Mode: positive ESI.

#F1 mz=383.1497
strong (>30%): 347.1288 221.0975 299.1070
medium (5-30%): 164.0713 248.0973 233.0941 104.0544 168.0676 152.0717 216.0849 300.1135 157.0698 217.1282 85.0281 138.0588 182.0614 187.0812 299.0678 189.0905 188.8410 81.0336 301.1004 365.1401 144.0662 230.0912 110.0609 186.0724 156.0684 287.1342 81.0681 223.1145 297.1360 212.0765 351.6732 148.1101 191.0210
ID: C14H27N2O8S+; most likely C14H26N2O8S as [M+H]+. No structure assigned. Likely class: Carboxylic acids and derivatives. This scan alone may not settle the call. Elutes at 42 s.
Candidates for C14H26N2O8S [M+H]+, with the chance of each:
- 0.07 CSCCC(NCC(=O)C(O)C(O)C(O)CO)C(=O)NC(C)C(=O)O (in silico)
- 0.03 CSCCC(NC(=O)C(C)NCC(=O)C(O)C(O)C(O)CO)C(=O)O (in silico)
- 0.90 something else
Assigned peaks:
- 81.0336: C5H5O+
- 85.0281: C4H5O2+
- 110.0609: C6H8NO+
- 138.0588: C4H12NO2S+
- 144.0662: C6H10NO3+
- 152.0717: C8H10NO2+
- 164.0713: C9H10NO2+
- 168.0676: C11H8N2+•
- 189.0905: C12H13O2+ (loss of C2H14N2O6S)
- 212.0765: C6H14NO7+ (loss of C8H13NOS)
- 216.0849: C13H14NS+ (loss of CH13NO8)
- 299.1070: C13H19N2O4S+ (loss of CH8O4)
- 300.1135: C13H20N2O4S+•
- 347.1288: C14H23N2O6S+ (loss of 2 H2O)

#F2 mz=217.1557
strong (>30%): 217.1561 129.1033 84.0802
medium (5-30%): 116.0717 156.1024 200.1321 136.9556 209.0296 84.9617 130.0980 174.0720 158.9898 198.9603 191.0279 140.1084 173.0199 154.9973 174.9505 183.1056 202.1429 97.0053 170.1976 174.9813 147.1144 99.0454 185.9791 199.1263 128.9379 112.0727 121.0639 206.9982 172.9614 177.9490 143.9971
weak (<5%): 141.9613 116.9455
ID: C10H21N2O3+; most likely C10H20N2O3 as [M+H]+. No structure assigned. Elutes at 41 s.

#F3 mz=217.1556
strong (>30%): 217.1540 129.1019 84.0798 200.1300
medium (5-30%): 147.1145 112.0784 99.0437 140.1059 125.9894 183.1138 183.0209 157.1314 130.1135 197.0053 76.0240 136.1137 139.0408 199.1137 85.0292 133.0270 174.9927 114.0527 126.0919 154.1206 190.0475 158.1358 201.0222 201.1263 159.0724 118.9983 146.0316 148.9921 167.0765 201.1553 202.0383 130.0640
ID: Best ion formula, uncertain: C10H21N2O3+. Elutes at 42 s.

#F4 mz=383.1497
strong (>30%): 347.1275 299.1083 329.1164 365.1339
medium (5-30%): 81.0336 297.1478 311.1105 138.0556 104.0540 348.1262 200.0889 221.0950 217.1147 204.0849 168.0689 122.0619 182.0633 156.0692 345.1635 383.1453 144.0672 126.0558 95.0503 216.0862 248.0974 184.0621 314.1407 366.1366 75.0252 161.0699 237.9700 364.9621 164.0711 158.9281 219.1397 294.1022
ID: C14H27N2O8S+; most likely C14H26N2O8S as [M+H]+. No structure assigned. Likely class: Carboxylic acids and derivatives. This scan alone may not settle the call. Elutes at 41 s.
Candidates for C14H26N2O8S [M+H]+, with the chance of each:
- 0.08 CSCCC(NCC(=O)C(O)C(O)C(O)CO)C(=O)NC(C)C(=O)O (in silico)
- 0.03 CSCCC(NC(=O)C(C)NCC(=O)C(O)C(O)C(O)CO)C(=O)O (in silico)
- 0.89 something else
Assigned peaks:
- 81.0336: C5H5O+
- 95.0503: C6H7O+
- 104.0540: C4H10NS+
- 126.0558: C6H8NO2+
- 138.0556: C7H8NO2+
- 156.0692: C10H8N2+•
- 164.0711: C9H10NO2+
- 168.0689: C5H14NO3S+
- 182.0633: C9H12NOS+
- 204.0849: C12H14NS+ (loss of C2H13NO8)
- 216.0862: C9H14NO5+ (loss of C5H13NO3S)
- 221.0950: C8H17N2O3S+ (loss of C6H10O5)
- 248.0974: C13H16N2OS+•
- 294.1022: C11H20NO6S+ (loss of C3H7NO2)
- 297.1478: C11H25N2O5S+ (loss of C3H2O3)
- 329.1164: C14H21N2O5S+ (loss of 3 H2O)
- 347.1275: C14H23N2O6S+ (loss of 2 H2O)
- 383.1453: C14H27N2O8S+ (precursor)

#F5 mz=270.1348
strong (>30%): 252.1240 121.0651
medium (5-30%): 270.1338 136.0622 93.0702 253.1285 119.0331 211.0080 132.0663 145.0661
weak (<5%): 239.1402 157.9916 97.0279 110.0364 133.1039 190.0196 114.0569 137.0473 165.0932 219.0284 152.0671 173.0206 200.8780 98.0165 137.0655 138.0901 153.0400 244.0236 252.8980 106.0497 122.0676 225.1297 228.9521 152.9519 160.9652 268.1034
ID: C13H20NO5+; most likely C13H19NO5 as [M+H]+. No structure assigned. This scan alone may not settle the call. Elutes at 42 s.
Assigned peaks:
- 93.0702: C7H9+ (loss of C6H11NO5)
- 97.0279: C5H5O2+ (loss of C8H15NO3)
- 121.0651: C8H9O+ (loss of C5H11NO4)
- 132.0663: C5H10NO3+ (loss of C8H10O2)
- 252.1240: C13H18NO4+ (loss of H2O)
- 270.1338: C13H20NO5+ (precursor)

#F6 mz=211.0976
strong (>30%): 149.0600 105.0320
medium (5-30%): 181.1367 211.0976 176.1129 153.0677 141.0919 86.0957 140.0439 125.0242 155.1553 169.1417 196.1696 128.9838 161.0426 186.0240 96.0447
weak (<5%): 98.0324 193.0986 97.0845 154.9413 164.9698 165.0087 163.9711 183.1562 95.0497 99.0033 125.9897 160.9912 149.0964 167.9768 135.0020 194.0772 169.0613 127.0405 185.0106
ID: Best ion formula, uncertain: C11H15O4+. Elutes at 41 s.
Assigned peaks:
- 95.0497: C6H7O+ (loss of C5H8O3)
- 125.0242: C6H5O3+ (loss of C5H10O)
- 141.0919: C8H13O2+ (loss of C3H2O2)
- 149.0600: C9H9O2+ (loss of C2H6O2)
- 211.0976: C11H15O4+ (precursor)

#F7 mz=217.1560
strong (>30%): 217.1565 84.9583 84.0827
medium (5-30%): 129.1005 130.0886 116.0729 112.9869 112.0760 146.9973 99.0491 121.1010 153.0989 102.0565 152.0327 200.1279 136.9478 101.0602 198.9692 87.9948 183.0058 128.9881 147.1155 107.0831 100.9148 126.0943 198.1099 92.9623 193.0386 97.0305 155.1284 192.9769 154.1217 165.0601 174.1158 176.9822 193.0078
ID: Ion formula C10H21N2O3+; adduct and structure open. This scan alone may not settle the call. Some main peaks are unassigned, so the spectrum may be mixed. Elutes at 42 s.

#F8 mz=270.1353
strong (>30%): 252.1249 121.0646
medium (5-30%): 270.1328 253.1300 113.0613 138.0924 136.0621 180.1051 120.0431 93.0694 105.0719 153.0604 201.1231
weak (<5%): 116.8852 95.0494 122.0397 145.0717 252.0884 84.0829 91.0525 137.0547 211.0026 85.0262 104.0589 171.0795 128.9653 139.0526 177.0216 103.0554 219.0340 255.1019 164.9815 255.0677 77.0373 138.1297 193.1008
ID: Ion formula C13H20NO5+; adduct and structure open. This scan alone may not settle the call. Elutes at 42 s.

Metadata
Source: Homo sapiens
MS platform: maXis
This injection: cesarean delivery: Yes; material: stool; treatment: antibiotic use: <6 months; extract: 90% ethanol; clinical group: rotavirus vaccine responder
Data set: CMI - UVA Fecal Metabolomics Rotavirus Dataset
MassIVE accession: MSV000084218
